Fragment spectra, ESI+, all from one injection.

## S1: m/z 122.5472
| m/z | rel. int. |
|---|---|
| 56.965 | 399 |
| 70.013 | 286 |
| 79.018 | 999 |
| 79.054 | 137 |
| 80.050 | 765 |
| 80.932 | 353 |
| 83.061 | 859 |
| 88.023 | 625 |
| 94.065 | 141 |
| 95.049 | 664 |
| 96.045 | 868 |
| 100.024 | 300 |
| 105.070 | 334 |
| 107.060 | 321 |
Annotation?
No confident match or formula. Elutes at 5.8 min.

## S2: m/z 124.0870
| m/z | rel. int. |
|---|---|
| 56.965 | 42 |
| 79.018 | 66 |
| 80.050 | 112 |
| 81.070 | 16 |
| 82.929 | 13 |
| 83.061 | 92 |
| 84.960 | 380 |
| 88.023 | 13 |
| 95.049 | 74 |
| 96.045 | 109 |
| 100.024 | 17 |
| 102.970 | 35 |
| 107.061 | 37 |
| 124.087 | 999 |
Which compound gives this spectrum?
Composition C6H10N3+; not identified further. A better scan would help confirm this. Elutes at 5.8 min.

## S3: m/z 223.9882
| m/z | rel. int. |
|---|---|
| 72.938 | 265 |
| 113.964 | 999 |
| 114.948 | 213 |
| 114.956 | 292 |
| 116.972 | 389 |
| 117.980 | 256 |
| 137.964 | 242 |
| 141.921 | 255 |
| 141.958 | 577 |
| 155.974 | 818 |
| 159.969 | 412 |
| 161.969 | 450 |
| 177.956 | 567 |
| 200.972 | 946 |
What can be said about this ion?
Reads as inorganic or metal-containing ion. Confidence 0.80. Elutes at 5.8 min.

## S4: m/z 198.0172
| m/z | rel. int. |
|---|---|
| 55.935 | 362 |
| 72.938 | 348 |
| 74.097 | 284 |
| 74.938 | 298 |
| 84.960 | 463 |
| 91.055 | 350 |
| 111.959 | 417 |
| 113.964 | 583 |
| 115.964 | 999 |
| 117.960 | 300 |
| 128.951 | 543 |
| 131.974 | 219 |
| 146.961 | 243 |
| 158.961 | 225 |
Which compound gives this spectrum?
Reads as inorganic or metal-containing ion. Confidence 0.80. Elutes at 5.8 min.

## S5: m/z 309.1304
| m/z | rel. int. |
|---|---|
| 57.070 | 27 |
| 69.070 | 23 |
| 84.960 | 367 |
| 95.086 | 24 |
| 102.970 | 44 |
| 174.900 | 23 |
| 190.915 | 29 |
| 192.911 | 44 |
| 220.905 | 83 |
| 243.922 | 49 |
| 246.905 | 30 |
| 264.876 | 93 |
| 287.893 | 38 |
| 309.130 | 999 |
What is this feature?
Tentative composition C11H21N2O8+. This spectrum alone may not be enough to confirm it. Elutes at 5.8 min.

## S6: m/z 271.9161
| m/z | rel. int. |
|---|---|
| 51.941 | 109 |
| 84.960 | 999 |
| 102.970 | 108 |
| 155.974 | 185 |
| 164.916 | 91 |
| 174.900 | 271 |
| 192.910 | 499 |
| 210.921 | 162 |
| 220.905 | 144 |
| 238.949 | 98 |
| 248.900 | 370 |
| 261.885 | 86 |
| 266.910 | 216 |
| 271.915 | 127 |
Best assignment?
Reads as inorganic or metal-containing ion. Confidence 0.80. Elutes at 5.8 min.

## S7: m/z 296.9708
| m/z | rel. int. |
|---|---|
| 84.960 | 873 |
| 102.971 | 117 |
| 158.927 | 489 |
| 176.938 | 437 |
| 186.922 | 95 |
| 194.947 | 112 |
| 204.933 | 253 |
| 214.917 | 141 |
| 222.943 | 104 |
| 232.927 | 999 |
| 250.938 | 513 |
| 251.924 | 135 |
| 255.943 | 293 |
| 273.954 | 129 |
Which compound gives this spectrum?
Reads as inorganic or metal-containing ion. Confidence 0.80. Elutes at 5.9 min.

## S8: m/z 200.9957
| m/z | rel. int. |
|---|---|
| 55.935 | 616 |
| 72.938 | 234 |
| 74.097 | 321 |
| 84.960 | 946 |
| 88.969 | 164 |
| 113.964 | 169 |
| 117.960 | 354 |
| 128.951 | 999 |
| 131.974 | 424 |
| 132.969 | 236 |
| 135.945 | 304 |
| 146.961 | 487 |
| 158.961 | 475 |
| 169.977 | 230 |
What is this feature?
Reads as inorganic or metal-containing ion. Confidence 0.80. Elutes at 5.9 min.

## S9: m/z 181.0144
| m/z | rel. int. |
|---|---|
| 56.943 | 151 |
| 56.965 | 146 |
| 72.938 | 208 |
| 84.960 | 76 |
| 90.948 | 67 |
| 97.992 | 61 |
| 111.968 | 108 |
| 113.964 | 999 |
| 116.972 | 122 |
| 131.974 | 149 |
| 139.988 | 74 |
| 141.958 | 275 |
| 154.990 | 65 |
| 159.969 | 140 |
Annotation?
Reads as inorganic or metal-containing ion. Confidence 0.80. Elutes at 5.9 min.

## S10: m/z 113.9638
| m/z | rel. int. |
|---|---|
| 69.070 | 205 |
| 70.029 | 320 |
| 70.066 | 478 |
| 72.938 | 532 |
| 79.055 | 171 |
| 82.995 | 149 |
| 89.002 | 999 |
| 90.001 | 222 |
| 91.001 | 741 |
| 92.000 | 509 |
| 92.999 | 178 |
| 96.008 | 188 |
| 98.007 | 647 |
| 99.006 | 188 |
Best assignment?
Unassigned. Elutes at 5.9 min.

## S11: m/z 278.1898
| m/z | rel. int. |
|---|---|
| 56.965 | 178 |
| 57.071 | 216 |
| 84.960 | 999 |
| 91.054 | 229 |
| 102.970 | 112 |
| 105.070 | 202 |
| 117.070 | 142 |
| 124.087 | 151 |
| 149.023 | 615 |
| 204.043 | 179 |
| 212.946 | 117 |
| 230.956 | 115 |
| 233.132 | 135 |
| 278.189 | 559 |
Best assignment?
Composition C20H24N+; not identified further. Much of the strong signal is not assigned to this ion. Elutes at 5.9 min.

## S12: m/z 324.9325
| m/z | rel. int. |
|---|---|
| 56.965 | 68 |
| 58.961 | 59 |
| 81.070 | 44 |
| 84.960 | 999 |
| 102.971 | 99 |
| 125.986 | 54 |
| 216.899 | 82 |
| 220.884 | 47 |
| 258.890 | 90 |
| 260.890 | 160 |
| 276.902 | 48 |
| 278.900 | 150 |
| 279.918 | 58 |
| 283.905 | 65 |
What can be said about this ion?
Reads as inorganic or metal-containing ion. Confidence 0.80. Elutes at 5.9 min.

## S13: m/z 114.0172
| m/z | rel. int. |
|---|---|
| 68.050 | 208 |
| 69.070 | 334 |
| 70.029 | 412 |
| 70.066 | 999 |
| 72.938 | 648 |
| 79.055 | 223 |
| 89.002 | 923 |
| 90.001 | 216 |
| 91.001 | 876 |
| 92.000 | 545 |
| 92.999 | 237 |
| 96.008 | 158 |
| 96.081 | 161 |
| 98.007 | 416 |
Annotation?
Low-mass fragments fit 96.008 C4H2NO2+, 70.029 C3H4NO+. Elutes at 5.9 min.

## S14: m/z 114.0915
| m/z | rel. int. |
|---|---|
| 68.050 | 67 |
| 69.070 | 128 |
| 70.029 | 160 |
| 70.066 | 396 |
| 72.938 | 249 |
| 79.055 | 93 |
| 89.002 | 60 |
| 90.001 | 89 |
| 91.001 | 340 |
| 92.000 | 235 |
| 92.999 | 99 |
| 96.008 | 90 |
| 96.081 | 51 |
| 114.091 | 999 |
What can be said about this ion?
Tentative composition C6H12NO+. Elutes at 5.9 min.

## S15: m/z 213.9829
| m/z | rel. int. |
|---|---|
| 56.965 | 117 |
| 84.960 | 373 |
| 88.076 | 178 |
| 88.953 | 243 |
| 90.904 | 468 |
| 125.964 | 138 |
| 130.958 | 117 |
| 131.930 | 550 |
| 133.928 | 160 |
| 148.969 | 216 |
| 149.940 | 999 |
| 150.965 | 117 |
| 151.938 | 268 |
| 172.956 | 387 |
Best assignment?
Reads as inorganic or metal-containing ion. Confidence 0.80. Elutes at 5.9 min.

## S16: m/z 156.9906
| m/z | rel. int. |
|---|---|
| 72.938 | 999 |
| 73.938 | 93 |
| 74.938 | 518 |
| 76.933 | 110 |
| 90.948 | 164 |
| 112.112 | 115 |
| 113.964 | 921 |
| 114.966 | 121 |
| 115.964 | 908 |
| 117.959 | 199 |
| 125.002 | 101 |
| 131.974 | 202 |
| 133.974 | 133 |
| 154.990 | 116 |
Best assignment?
Reads as inorganic or metal-containing ion. Confidence 0.80. Elutes at 5.9 min.

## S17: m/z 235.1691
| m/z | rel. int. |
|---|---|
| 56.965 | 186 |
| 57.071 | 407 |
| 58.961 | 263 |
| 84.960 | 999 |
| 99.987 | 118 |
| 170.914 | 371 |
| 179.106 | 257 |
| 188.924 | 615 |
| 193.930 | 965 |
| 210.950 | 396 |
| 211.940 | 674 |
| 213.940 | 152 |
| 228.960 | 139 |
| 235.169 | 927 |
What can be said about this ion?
Tentative composition C15H23O2+. A better scan would help confirm this. Much of the strong signal is not assigned to this ion. Elutes at 5.9 min.

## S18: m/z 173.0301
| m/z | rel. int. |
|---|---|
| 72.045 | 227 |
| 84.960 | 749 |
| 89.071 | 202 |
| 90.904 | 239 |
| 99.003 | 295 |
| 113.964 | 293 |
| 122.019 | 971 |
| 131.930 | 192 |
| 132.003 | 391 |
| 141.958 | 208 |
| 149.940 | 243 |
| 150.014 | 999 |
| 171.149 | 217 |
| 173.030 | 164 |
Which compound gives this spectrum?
Reads as inorganic or metal-containing ion. A better scan would help confirm this. Confidence 0.78. Elutes at 5.9 min.

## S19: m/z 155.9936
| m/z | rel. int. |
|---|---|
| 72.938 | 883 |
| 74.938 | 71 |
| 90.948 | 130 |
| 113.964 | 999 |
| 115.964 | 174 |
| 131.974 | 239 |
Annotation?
Reads as inorganic or metal-containing ion. Confidence 0.80. Elutes at 6.0 min.

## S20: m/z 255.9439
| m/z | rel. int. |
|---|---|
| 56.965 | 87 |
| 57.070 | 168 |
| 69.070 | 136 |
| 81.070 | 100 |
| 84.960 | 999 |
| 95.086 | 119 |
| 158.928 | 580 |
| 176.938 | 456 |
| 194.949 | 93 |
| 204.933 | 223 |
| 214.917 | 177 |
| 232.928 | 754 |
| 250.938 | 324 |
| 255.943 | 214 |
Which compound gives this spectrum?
Reads as inorganic or metal-containing ion. Confidence 0.80. Elutes at 6.0 min.

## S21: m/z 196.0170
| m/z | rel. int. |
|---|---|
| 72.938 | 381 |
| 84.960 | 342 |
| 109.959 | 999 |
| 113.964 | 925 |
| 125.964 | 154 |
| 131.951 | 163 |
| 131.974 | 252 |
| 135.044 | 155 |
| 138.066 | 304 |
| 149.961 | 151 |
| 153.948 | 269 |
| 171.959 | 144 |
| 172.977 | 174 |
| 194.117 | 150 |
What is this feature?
Reads as inorganic or metal-containing ion. Confidence 0.80. Elutes at 6.0 min.

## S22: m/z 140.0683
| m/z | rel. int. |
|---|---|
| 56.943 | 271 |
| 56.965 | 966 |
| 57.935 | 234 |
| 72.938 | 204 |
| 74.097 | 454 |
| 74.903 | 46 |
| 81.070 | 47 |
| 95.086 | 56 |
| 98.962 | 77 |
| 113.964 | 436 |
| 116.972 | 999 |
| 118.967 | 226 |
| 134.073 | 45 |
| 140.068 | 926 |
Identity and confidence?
Reads as inorganic or metal-containing ion. A better scan would help confirm this. Confidence 0.78. Elutes at 6.0 min.

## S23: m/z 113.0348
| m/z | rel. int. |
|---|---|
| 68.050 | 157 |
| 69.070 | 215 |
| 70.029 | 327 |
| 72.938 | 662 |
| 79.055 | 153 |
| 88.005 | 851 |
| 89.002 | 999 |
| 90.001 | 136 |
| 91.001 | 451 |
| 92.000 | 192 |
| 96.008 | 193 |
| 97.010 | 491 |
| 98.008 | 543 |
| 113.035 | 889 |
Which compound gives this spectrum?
Composition C4H5N2O2+; not identified further. Much of the strong signal is not assigned to this ion. Elutes at 6.0 min.

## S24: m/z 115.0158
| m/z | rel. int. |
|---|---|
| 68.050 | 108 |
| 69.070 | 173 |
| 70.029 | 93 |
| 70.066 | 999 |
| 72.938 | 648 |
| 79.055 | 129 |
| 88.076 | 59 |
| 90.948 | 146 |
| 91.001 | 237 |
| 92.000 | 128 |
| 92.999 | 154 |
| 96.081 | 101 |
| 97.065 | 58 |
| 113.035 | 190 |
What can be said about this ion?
No annotation. Elutes at 6.0 min.

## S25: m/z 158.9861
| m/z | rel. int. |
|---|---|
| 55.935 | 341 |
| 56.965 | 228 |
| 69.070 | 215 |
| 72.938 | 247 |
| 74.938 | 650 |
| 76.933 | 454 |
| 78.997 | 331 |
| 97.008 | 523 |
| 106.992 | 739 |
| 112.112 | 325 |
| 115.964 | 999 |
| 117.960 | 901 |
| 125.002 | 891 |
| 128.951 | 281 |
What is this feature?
Reads as inorganic or metal-containing ion. Confidence 0.80. Elutes at 6.0 min.

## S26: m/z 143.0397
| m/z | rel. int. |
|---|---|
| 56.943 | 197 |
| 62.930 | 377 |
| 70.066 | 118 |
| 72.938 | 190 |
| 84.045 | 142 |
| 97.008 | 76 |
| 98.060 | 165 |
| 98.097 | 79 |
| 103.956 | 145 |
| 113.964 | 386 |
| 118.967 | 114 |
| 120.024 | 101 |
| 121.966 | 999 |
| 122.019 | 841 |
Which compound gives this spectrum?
Reads as inorganic or metal-containing ion. A better scan would help confirm this. Confidence 0.78. Elutes at 6.0 min.

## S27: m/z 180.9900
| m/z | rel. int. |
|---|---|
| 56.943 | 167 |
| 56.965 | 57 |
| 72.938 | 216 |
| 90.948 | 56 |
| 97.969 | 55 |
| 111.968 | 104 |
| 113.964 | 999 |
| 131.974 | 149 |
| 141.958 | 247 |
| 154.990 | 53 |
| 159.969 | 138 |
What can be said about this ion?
Reads as inorganic or metal-containing ion. Confidence 0.80. Elutes at 6.0 min.

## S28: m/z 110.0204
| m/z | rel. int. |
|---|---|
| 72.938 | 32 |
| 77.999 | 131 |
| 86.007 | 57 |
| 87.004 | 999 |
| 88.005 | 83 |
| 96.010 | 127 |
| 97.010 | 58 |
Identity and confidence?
Likely magnesium adduct ion: MgC2H4N3O+. A better scan would help confirm this. Confidence 0.89. Elutes at 6.1 min.

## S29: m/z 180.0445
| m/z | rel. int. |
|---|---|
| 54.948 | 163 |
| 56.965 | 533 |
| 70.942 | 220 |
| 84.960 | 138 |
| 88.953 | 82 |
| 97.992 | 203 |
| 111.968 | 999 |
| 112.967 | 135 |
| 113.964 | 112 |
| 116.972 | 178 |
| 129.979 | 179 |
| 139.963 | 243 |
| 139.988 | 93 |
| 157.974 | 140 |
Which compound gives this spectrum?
Reads as inorganic or metal-containing ion. Confidence 0.80. Elutes at 6.1 min.

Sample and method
Acquired on: Q Exactive Plus
Sample: method: C8 column, positive mode, Q Exactive Plus; run type: pooled QC
Title: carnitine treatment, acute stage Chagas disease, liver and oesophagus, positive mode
